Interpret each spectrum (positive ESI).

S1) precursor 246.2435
strong (>30%): 228.2323 [C14H30NO+ (loss of H2O)] 246.2418 [precursor]
medium (5-30%): 70.0644 [C4H8N+] 88.0758 [C4H10NO+] 93.0721 102.0920 [C5H12NO+] 106.0870 [C4H12NO2+] 119.0871 157.0153 244.2106
ID: The ion is C14H32NO2+. Confidence 0.93. Elutes at 4.6 min.
Candidates, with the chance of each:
Myristic acid, CCCCCCCCCCCCCC(=O)O as [M+NH4]+: 30%
2-[decyl(2-hydroxyethyl)amino]ethanol, CCCCCCCCCCN(CCO)CCO as [M+H]+: 12%
not listed: 58%

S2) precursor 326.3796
strong (>30%): 326.3783 [precursor]
medium (5-30%): 186.2219 [C12H28N+]
weak (<5%): 77.0087 123.0378 123.0810 137.0617 183.0650 184.2063 [C12H26N+] 187.2267 267.1234
ID: [M]+ of C22H48N; probably Didecyl-dimethylammonium, CCCCCCCCCC[N+](C)(C)CCCCCCCCCC or a near isomer. Likely class: Organonitrogen compounds. Confidence 0.86. Elutes at 7.4 min.
Candidates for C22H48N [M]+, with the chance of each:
Didecyl-dimethylammonium, CCCCCCCCCC[N+](C)(C)CCCCCCCCCC: 33%
not listed: 67%

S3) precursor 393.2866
strong (>30%): 376.2609 [C21H34N3O3+ (loss of NH3)]
medium (5-30%): 209.1294 [C11H17N2O2+] 292.2003 293.1882 [C16H25N2O3+] 302.1893 377.2652 378.2704
weak (<5%): 139.0084 275.1760 [C16H23N2O2+] 391.2155
ID: [M+NH4]+ of C21H33N3O3; best candidate, uncertain: CC(C)(C)C(=O)Nc1cc(NC(=O)C(C)(C)C)cc(NC(=O)C(C)(C)C)c1. Likely class: Benzene and substituted derivatives. Confidence 0.67. Elutes at 5.5 min.
Candidates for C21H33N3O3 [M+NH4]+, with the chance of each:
CC(C)(C)C(=O)Nc1cc(NC(=O)C(C)(C)C)cc(NC(=O)C(C)(C)C)c1: 67%
N-[3,5-bis(2-methylbutanoylamino)phenyl]-2-methylbutanamide, CCC(C)C(=O)Nc1cc(NC(=O)C(C)CC)cc(NC(=O)C(C)CC)c1: 5%
not listed: 28%

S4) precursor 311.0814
strong (>30%): 108.0449 [C6H6NO+] 156.0117 [C6H6NO2S+ (piece *S(=O)(=O)c1ccc(N)cc1)] 156.0769 [C6H10N3O2+ (piece *Nc1cc(OC)nc(OC)n1)]
medium (5-30%): 92.0499 [C6H6N+ (piece *c1ccc(N)cc1)] 154.0617 [C6H8N3O2+ (piece *Nc1cc(OC)nc(OC)n1)] 157.0788 173.0590 218.0232 [C6H8N3O4S+ (piece *S(=O)(=O)Nc1cc(OC)nc(OC)n1)] 245.1029 [C12H13N4O2+ (loss of H2O2S)] 311.0806 [precursor]
ID: [M+H]+ of C12H14N4O4S, probably Sulfadimethoxine, COc1cc(NS(=O)(=O)c2ccc(N)cc2)nc(OC)n1. Likely class: Benzene and substituted derivatives. Confidence 0.79. Elutes at 3.9 min.
Candidates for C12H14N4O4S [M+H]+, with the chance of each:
Sulfadimethoxine, COc1cc(NS(=O)(=O)c2ccc(N)cc2)nc(OC)n1: 79%
sulphamoprine, COc1cc(OC)nc(NS(=O)(=O)c2ccc(N)cc2)n1: 9%
Sulfadoxine, COc1ncnc(NS(=O)(=O)c2ccc(N)cc2)c1OC: 5%
not listed: 7%

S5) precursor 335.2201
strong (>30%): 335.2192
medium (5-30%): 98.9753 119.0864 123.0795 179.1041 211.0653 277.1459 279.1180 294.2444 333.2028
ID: Best ion formula, uncertain: C18H32NaO4+. Elutes at 5.8 min.

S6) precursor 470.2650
strong (>30%): 345.1818 [C19H25N2O4+] 470.2632 [precursor]
medium (5-30%): 110.0712 [C5H8N3+] 126.0918 [C7H12NO+] 166.0871 [C9H12NO2+] 285.1619 [C17H21N2O2+] 344.1699 346.1833 468.3076
weak (<5%): 259.0855
ID: Best ion formula, uncertain: C26H36N3O5+. Possibly formed in the source. Confidence 0.71. Elutes at 4.0 min.

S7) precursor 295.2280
strong (>30%): 137.0598
medium (5-30%): 81.0698 [C6H9+] 107.0859 [C8H11+] 109.0642 [C7H9O+] 123.0436 123.0807 [C8H11O+] 133.0995 138.0621 161.0974 [C11H13O+] 237.1117
ID: Likely formula C18H30O3 ([M+H]+, ion C18H31O3+). Confidence 0.82. Elutes at 5.2 min.

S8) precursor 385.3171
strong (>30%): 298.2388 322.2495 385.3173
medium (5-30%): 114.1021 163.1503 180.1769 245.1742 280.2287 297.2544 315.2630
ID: By mass alone: 114.1021 C5H12N3+. Formula candidates: C20H41N4O3+, score 0.13. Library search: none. Elutes at 4.3 min.

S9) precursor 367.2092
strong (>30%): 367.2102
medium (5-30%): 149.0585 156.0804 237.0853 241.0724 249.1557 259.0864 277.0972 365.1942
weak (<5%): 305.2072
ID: Best ion formula, uncertain: C18H32NaO6+. A better scan would help confirm this. Elutes at 4.0 min.

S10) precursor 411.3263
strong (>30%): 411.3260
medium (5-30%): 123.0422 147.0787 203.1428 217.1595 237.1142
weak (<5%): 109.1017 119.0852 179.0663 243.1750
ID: Best ion formula, uncertain: C28H43O2+. Elutes at 7.4 min.

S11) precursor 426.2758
strong (>30%): 301.1905 [C18H25N2O2+] 426.2755 [precursor]
medium (5-30%): 118.0873 [C5H12NO2+] 122.0952 126.0905 [C7H12NO+] 144.1029 [C7H14NO2+] 272.1496 300.1824 302.1954
weak (<5%): 312.2156
ID: Best ion formula, uncertain: C25H36N3O3+. Confidence 0.69. Elutes at 4.4 min.

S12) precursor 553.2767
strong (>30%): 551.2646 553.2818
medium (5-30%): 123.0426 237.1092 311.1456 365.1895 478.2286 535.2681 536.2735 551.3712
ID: Best ion formula, uncertain: C30H42NaO8+. A better scan would help confirm this. Elutes at 7.7 min.

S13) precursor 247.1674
strong (>30%): 124.0872 [C6H10N3+]
medium (5-30%): 148.0879 [C8H10N3+ (loss of C4H9N3)] 165.1146 [C8H13N4+ (loss of C4H6N2)]
weak (<5%): 149.0884
ID: Best ion formula, uncertain: C12H19N6+. Confidence 0.74. Elutes at 8.4 min.

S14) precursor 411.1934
strong (>30%): 145.0287 [C9H5O2+] 147.0448 [C9H7O2+] 177.0549 [C10H9O3+]
medium (5-30%): 117.0333 [C8H5O+] 146.0296 148.0492 178.0594 235.1414 265.1526
weak (<5%): 409.2209
ID: [M+H]+ of C23H26N2O5; best candidate, uncertain: COc1cc(C=CC(=O)NCCCCNC(=O)C=Cc2ccc(O)cc2)ccc1O. Likely class: Cinnamic acids and derivatives. Confidence 0.66. Elutes at 4.1 min.
Candidates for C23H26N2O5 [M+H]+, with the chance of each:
COc1cc(C=CC(=O)NCCCCNC(=O)C=Cc2ccc(O)cc2)ccc1O: 66%
Coumaroyl feruloylputrescine, COc1cc(C=CC(=O)N(CCCCN)C(=O)C=Cc2ccc(O)cc2)ccc1O: 7%
not listed: 27%

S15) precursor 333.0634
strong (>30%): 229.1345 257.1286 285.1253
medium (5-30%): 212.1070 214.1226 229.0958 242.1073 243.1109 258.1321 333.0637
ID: The ion is C12H14N4NaO4S+. Another ion of the same compound would help confirm this. Much of the strong signal is not assigned to this ion. Elutes at 3.9 min.

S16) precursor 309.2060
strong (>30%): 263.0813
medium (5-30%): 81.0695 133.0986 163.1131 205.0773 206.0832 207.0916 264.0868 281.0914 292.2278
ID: Best ion formula, uncertain: C18H29O4+. A better scan would help confirm this. Much of the strong signal is not assigned to this ion. Elutes at 4.1 min.

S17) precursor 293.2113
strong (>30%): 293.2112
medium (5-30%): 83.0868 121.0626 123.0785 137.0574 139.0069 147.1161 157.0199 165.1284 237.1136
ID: Best ion formula, uncertain: C18H29O3+. This spectrum alone may not be enough to confirm it. Elutes at 6.0 min.

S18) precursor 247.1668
strong (>30%): 124.0881 [C6H10N3+]
medium (5-30%): 107.0618 [C6H7N2+] 125.0869 148.0881 [C8H10N3+ (loss of C4H9N3)] 165.1130 [C8H13N4+ (loss of C4H6N2)] 189.1107
weak (<5%): 66.0349 [C4H4N+] 83.0621
ID: Best ion formula, uncertain: C12H19N6+. Confidence 0.74. Elutes at 8.9 min.

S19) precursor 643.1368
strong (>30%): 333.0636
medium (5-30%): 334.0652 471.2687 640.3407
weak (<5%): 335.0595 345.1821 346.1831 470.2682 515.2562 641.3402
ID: Best ion formula, uncertain: C24H28N8NaO8S2+. A better scan would help confirm this. Confidence 0.78. Elutes at 3.9 min.

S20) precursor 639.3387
strong (>30%): 345.1819 [C19H25N2O4+] 470.2658 [C26H36N3O5+] 514.2541 [C27H36N3O7+] 639.3383 [precursor]
medium (5-30%): 333.0641 343.1682 344.1756 [C22H22N3O+] 346.1844 471.2693 515.2612 [C29H39O8+]
ID: Best ion formula, uncertain: C34H47N4O8+. Confidence 0.66. Elutes at 3.9 min.

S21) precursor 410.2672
strong (>30%): 238.2531 [C16H32N+]
medium (5-30%): 84.0827 137.0957 [C9H13O+] 155.0079 181.0886 223.0936 237.1077 239.2596 256.2656 [C16H34NO+] 336.2311 [C16H35NO4P+ (loss of C3H6O2)]
ID: Likely the lipid LPE O-14:1 (C19H40NO6P, [M+H]+). Confidence 0.89. Elutes at 5.9 min.

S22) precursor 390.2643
strong (>30%): 390.2639 [precursor]
medium (5-30%): 272.2029 [C18H26NO+] 273.2048 290.2113 [C18H28NO2+]
weak (<5%): 101.0583 160.1095 244.2098 275.1867 291.2157 388.2506
ID: Likely formula C23H35NO4 ([M+H]+, ion C23H36NO4+). Confidence 0.79. Elutes at 4.5 min.

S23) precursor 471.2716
strong (>30%): 299.2572 [C18H35O3+]
medium (5-30%): 98.9861 119.0851 [C9H11+] 123.1188 125.0246 [C6H5O3+] 133.1015 [C10H13+] 155.0101 [C3H8O5P+] 209.0798 [C11H13O4+] 225.1619 [C10H26O3P+] 300.2621
ID: Likely the lipid LPG 15:0 (C21H43O9P, [M+H]+). Confidence 0.74. Elutes at 6.2 min.

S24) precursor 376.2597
strong (>30%): 302.1866 [C17H24N3O2+ (loss of C4H10O)] 376.2600 [precursor]
medium (5-30%): 209.1285 [C11H17N2O2+] 218.1291 [C12H16N3O+] 275.1760 [C16H23N2O2+ (piece *c1cc(NC(=O)C(C)(C)C)cc(NC(=O)C(C)(C)C)c1)] 292.2033 [C16H26N3O2+ (piece *Nc1cc(NC(=O)C(C)(C)C)cc(NC(=O)C(C)(C)C)c1)] 293.1869 [C16H25N2O3+ (loss of C5H9N)] 303.1918
weak (<5%): 208.1454 [C11H18N3O+] 294.1918
ID: [M+H]+ of C21H33N3O3, probably CC(C)(C)C(=O)Nc1cc(NC(=O)C(C)(C)C)cc(NC(=O)C(C)(C)C)c1. Likely class: Benzene and substituted derivatives. Confidence 0.71. Elutes at 5.5 min.
Candidates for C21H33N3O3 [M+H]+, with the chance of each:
CC(C)(C)C(=O)Nc1cc(NC(=O)C(C)(C)C)cc(NC(=O)C(C)(C)C)c1: 71%
not listed: 29%

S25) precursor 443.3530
strong (>30%): 177.1634 [C13H21+]
medium (5-30%): 107.0838 121.1007 [C9H13+] 123.0421 149.1318 [C11H17+] 175.1484 [C13H19+] 178.1663 189.1647 [C14H21+] 197.0793 203.1817
ID: Likely formula C29H46O3 ([M+H]+, ion C29H47O3+). Likely class: Prenol lipids. Confidence 0.83. Elutes at 7.3 min.

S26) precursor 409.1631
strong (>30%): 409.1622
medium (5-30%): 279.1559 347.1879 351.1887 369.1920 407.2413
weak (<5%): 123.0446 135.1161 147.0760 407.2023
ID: Best ion formula, uncertain: C22H26NaO6+. A better scan would help confirm this. Elutes at 5.3 min.

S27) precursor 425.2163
strong (>30%): 123.0464 137.0975 [C9H13O+] 147.1177 [C11H15+] 175.1136 [C12H15O+] 179.0709 [C10H11O3+] 193.0851 203.1444 [C14H19O+] 217.1597 [C15H21O+] 235.1306 [C12H20NaO3+] 425.2206 [precursor]
ID: Best ion formula, uncertain: C20H34NaO8+. A better scan would help confirm this. Confidence 0.77. Elutes at 6.4 min.

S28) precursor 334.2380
strong (>30%): 334.2385 [precursor]
medium (5-30%): 190.1230 [C12H16NO+] 272.2023 [C18H26NO+ (loss of C2H6O2)]
weak (<5%): 109.0656 [C7H9O+] 146.0955 147.0838 160.1120 [C11H14N+] 162.0922 [C10H12NO+] 273.2007 290.2127 [C18H28NO2+ (loss of C2H4O)]
ID: Best ion formula, uncertain: C20H32NO3+. Confidence 0.79. Elutes at 4.3 min.

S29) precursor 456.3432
strong (>30%): 340.2494 [C19H34NO4+] 456.3430 [precursor]
medium (5-30%): 100.0760 [C5H10NO+] 146.0925 [C5H12N3O2+] 330.1835 341.2500 357.2720 438.3344 [C24H44N3O4+ (loss of H2O)]
weak (<5%): 253.1040 439.3300
ID: Best ion formula, uncertain: C24H46N3O5+. Confidence 0.88. Elutes at 4.0 min.

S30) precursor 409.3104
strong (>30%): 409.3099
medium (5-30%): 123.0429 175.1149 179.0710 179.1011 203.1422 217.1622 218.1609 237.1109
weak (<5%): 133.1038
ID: The ion is C28H41O2+. A better scan would help confirm this. Elutes at 7.6 min.

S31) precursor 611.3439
strong (>30%): 168.1028 [C9H14NO2+] 275.1780 293.1855 [C16H25N2O3+]
medium (5-30%): 108.0826 150.0921 [C9H12NO+] 169.1057 276.1801 294.1936 [C13H28NO6+] 385.1863 [C20H25N4O4+] 611.3417 [precursor]
ID: Likely formula C33H46N4O7 ([M+H]+, ion C33H47N4O7+). A better scan would help confirm this. Confidence 0.77. Elutes at 4.8 min.

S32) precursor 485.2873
strong (>30%): 313.2742 [C19H37O3+]
medium (5-30%): 123.0424 155.0115 [C3H8O5P+] 181.0848 314.2761 353.1893 [C19H30O4P+]
weak (<5%): 95.0846 [C7H11+] 98.9822 123.1167 [C9H15+] 239.2377 [C16H31O+]
ID: A weak lead: LPG 16:0, C22H45O9P, [M+H]+. Confidence 0.54. Elutes at 6.7 min.

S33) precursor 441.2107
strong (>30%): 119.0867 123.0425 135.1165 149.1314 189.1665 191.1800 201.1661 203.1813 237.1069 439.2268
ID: By mass alone: 119.0867 C9H11+. Formula: undetermined. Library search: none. Elutes at 7.5 min.

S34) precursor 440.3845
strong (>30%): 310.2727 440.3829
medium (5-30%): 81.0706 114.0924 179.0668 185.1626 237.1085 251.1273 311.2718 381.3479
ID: By mass alone: 114.0924 C6H12NO+, 81.0706 C6H9+. Formula: undetermined. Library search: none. Elutes at 4.6 min.

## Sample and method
Sample origin: Rhinoceros unicornis
Acquired on: maXis
Study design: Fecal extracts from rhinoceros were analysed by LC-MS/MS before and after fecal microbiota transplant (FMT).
This injection: extract: methanol; method: maXis C18 UHPLC positive; material: feces
Data set: SD Zoo - Rhino FMT - Maxis
